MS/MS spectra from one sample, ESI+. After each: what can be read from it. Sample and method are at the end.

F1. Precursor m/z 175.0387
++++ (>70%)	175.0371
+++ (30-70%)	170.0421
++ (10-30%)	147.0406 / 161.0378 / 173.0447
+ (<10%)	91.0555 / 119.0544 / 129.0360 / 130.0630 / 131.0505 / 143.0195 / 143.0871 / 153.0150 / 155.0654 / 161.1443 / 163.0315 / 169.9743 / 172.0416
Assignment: Composition C10H7O3+; not identified further. This scan alone may not settle the call. It comes off at 5.5 min.

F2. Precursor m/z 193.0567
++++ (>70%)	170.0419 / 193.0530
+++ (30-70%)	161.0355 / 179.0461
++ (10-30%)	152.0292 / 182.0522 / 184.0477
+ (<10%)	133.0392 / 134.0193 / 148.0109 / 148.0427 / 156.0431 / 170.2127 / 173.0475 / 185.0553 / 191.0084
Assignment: Likely calcium adduct ion: CaC6H17O2S+. It comes off at 5.5 min.

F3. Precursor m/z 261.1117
++++ (>70%)	261.1123 [C15H17O4+ (precursor)]
++ (10-30%)	145.0268 [C9H5O2+] / 175.0417 / 203.0343 [C11H7O4+] / 205.0500 [C11H9O4+]
+ (<10%)	178.0265 / 189.0145 / 190.0238 / 193.0499 [C10H9O4+] / 206.0536 / 228.0684 / 229.0524 / 229.0866 [C14H13O3+] / 236.9486 / 244.0724 / 246.0838 / 257.9750 / 259.0869
Assignment: Best ion formula, uncertain: C15H17O4+. It comes off at 5.5 min.
Ranked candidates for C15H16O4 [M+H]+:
5-hydroxy-7-methoxy-6-(3-methylbut-2-enyl)chromen-2-one, COc1cc2oc(=O)ccc2c(O)c1CC=C(C)C, p=0.05
Celerin, C=CC(C)(C)c1cc(OC)c(O)c2oc(=O)ccc12, p=0.03
COc1c(CC=C(C)C)c(O)cc2oc(=O)ccc12, p=0.03
something else, p=0.89

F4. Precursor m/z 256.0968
++++ (>70%)	256.0968 [C15H14NO3+ (precursor)]
++ (10-30%)	213.0768 / 241.0721
+ (<10%)	170.0496 / 180.0431 / 183.0712 / 184.0763 [C12H10NO+] / 196.0733 [C13H10NO+] / 211.0973 / 212.0674 / 214.0820 / 229.0481 / 234.9431 / 240.9541 / 243.0049 / 243.0640 / 248.9429 / 252.9468
Assignment: C15H14NO3+; most likely C15H13NO3 as [M+H]+. No structure assigned. It comes off at 5.6 min.

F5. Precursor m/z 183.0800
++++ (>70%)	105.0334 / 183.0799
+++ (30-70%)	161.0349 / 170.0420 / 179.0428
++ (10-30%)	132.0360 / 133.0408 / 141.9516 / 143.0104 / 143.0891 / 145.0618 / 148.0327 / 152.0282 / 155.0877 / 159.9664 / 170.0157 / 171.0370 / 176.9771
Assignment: Composition C13H11O+; not identified further. This scan alone may not settle the call. Some main peaks are unassigned, so the spectrum may be mixed. It comes off at 5.6 min.

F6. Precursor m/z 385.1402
++++ (>70%)	136.0381 [C7H6NO2+]
+++ (30-70%)	220.0953 [C12H14NO3+]
++ (10-30%)	229.0889 / 257.0650 / 266.0680 / 303.0571 / 371.1076 / 380.1045
+ (<10%)	137.0422 / 161.0956 [C11H13O+] / 201.0630 / 202.0891 / 211.0740 [C14H11O2+] / 221.1019 / 248.0622 / 323.1270 / 339.0298 / 385.1440
Assignment: Best ion formula, uncertain: C20H21N2O6+. It comes off at 5.7 min.

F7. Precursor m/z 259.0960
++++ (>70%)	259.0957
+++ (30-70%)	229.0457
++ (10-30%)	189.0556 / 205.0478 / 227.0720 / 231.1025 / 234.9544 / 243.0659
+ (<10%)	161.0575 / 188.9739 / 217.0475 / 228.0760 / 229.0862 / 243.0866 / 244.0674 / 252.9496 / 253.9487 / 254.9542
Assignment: Composition C15H15O4+; not identified further. It comes off at 5.7 min.

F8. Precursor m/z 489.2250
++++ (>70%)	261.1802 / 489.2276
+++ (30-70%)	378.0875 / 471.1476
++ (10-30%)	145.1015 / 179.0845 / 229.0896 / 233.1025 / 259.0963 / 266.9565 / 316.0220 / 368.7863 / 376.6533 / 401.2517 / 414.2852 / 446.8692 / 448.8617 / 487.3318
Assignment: Composition C28H34NaO6+; not identified further. This scan alone may not settle the call. Some main peaks are unassigned, so the spectrum may be mixed. It comes off at 5.7 min.

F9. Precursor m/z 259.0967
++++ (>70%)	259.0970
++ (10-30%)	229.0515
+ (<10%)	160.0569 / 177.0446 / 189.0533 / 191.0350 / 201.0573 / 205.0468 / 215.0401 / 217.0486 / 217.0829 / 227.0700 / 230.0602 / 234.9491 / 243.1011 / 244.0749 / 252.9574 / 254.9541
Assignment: Best ion formula, uncertain: C15H15O4+. It comes off at 5.7 min.

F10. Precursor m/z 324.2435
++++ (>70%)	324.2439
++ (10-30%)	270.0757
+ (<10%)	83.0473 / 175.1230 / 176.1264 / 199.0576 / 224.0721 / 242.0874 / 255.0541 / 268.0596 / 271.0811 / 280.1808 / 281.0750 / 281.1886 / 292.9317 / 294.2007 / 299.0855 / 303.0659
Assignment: Best ion formula, uncertain: C21H30N3+. It comes off at 5.7 min.

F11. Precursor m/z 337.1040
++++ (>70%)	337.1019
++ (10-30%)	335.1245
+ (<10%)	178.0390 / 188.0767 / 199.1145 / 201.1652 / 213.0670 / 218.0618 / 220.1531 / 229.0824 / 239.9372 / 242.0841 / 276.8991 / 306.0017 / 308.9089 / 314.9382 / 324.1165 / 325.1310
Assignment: Best ion formula, uncertain: C18H18NaO5+. Another ion of the same compound would help confirm this. It comes off at 5.7 min.

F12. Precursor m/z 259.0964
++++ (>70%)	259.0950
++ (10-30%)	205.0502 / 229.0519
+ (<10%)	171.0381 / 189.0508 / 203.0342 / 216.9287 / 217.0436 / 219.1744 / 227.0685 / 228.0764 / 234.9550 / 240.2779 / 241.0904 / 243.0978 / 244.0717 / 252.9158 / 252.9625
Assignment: Composition C15H15O4+; not identified further. It comes off at 5.7 min.

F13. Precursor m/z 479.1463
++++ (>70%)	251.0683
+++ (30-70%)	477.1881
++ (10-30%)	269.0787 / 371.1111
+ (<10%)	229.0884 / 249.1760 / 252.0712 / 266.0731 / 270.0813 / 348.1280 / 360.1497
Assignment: Composition C28H24NaO6+; not identified further. This scan alone may not settle the call. It comes off at 5.7 min.

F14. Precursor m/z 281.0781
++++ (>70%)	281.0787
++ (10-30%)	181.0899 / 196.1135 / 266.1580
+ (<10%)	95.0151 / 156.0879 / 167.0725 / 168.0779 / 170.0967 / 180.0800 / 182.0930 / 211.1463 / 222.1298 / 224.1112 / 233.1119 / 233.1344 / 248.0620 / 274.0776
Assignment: Best ion formula, uncertain: C15H14NaO4+. This scan alone may not settle the call. It comes off at 5.7 min.

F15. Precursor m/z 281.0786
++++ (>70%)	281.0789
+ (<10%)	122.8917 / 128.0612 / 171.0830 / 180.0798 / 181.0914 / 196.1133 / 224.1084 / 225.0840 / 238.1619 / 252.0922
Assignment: Best ion formula, uncertain: C15H14NaO4+. This scan alone may not settle the call. It comes off at 5.8 min.

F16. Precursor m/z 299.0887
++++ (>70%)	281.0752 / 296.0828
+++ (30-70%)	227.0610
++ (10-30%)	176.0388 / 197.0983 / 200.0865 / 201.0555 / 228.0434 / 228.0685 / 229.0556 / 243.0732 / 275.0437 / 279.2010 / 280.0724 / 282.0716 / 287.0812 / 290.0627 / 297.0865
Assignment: Best ion formula, uncertain: C15H16NaO5+. Some main peaks are unassigned, so the spectrum may be mixed. It comes off at 5.8 min.

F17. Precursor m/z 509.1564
++++ (>70%)	281.0778
++ (10-30%)	251.0673 / 282.0822 / 299.0894
+ (<10%)	249.1104 / 252.0700 / 269.0770 [C14H14NaO4+]
Assignment: C29H26NaO7+; most likely C29H26O7 as [M+Na]+. No structure assigned. This scan alone may not settle the call. It comes off at 5.9 min.

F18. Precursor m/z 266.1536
++++ (>70%)	266.1531 [C18H20NO+ (precursor)]
+++ (30-70%)	131.0482 [C9H7O+]
+ (<10%)	77.0402 / 103.0499 / 113.0427 / 119.8908 / 132.0530 / 136.1135 / 180.0605 / 180.0795 [C13H10N+] / 183.1037 / 192.0761 / 202.1312 / 224.0251 / 224.1051 [C15H14NO+] / 230.9279 / 257.0651 / 261.7516
Assignment: Best ion formula, uncertain: C18H20NO+. It comes off at 5.9 min.
Ranked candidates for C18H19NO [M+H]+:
3-phenyl-N-(4-propan-2-ylphenyl)prop-2-enamide, CC(C)c1ccc(NC(=O)C=Cc2ccccc2)cc1, p=0.20
something else, p=0.80

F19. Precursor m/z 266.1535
++++ (>70%)	266.1547 [C18H20NO+ (precursor)]
+++ (30-70%)	131.0481 [C9H7O+]
++ (10-30%)	105.0674
+ (<10%)	103.0521 / 105.0467 / 132.0509 / 136.0900 / 136.1119 [C9H14N+] / 137.0542 / 137.1111 / 139.1475 / 159.1063 / 171.9592 / 196.1095 / 205.0837 / 219.9277 / 233.0567 / 244.9422
Assignment: C18H20NO+; most likely C18H19NO as [M+H]+. No structure assigned. This scan alone may not settle the call. It comes off at 5.9 min.

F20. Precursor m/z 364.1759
++++ (>70%)	245.0806 [C14H13O4+] / 329.1385 [C19H21O5+]
+++ (30-70%)	227.0710 / 347.1488 [C19H23O6+]
++ (10-30%)	175.0385 [C10H7O3+] / 246.0832 / 330.1416
+ (<10%)	85.0643 [C5H9O+] / 187.0396 [C11H7O3+] / 199.0727 / 203.0359 / 203.0715 / 228.0734 / 319.0456 / 340.1093 / 348.1504
Assignment: Tentatively CC(C)CC(=O)OC1C(O)c2c(ccc3ccc(=O)oc23)OC1(C)C or a related isomer (C19H22O6, [M+NH4]+). It comes off at 5.9 min.
Ranked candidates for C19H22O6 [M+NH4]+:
CC(C)CC(=O)OC1C(O)c2c(ccc3ccc(=O)oc23)OC1(C)C, p=0.34
CC(C)CC(=O)OC1c2c(ccc3ccc(=O)oc23)OC(C)(C)C1O, p=0.08
CCC(C)C(=O)OC1C(O)c2c(ccc3ccc(=O)oc23)OC1(C)C, p=0.06
CCC(C)C(=O)OC1c2c(ccc3ccc(=O)oc23)OC(C)(C)C1O, p=0.03
something else, p=0.49

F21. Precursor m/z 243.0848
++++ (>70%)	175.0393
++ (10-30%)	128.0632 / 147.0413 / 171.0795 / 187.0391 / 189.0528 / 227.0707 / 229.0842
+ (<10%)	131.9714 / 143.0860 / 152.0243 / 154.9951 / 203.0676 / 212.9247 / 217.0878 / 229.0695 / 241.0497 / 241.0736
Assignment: Losses from the precursor: 3 H2O to 189.0528. Fragments with one fitting formula: 143.0860 C11H11+. Candidate ion formulas, none certain: C11H15O6+ 0.18. It comes off at 5.9 min.

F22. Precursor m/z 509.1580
++++ (>70%)	281.0793
+++ (30-70%)	251.0681
++ (10-30%)	282.0753 / 299.0880
+ (<10%)	229.0798 / 238.1239 / 249.1821 / 252.0666 / 259.0529 / 269.0767 [C14H14NaO4+] / 291.9072 / 299.0596 / 300.0928 / 343.4232 / 368.9491 / 464.5317 / 506.1656 / 507.2143
Assignment: C29H26NaO7+; most likely C29H26O7 as [M+Na]+. No structure assigned. This scan alone may not settle the call. It comes off at 6.0 min.

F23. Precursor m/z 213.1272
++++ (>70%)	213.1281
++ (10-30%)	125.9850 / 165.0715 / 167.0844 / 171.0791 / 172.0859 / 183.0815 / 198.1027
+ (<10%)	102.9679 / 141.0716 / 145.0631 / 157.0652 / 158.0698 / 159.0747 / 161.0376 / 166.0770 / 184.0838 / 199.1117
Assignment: Best ion formula, uncertain: C15H17O+. It comes off at 6.0 min.

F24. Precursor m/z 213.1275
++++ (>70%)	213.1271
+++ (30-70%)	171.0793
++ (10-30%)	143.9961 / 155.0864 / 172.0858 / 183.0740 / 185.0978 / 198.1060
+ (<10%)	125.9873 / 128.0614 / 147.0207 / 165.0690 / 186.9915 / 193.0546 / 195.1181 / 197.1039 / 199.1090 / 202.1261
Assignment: Best ion formula, uncertain: C15H17O+. It comes off at 6.0 min.

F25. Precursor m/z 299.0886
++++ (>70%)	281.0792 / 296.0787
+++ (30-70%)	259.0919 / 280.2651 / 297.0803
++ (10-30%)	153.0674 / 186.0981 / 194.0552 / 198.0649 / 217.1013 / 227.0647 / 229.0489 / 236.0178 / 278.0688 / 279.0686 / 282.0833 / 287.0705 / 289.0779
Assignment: Best ion formula, uncertain: C15H16NaO5+. Some main peaks are unassigned, so the spectrum may be mixed. It comes off at 6.1 min.

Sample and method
Source: Citrus sinensis
Instrument: maXis 4G
Preparation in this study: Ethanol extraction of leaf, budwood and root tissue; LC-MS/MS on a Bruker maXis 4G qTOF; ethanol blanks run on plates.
Study design: Ethanol extracts of sweet orange (Citrus sinensis) trees from Florida orchards were profiled by LC-MS to study citrus greening (HLB). Trees classed as survivors, sick or non-survivors were sampled across groves, rootstocks and scions, in leaf, budwood and root tissue over two years.
Material: Roots
Extract: ethanol
Strain: Hamlin scion
Study: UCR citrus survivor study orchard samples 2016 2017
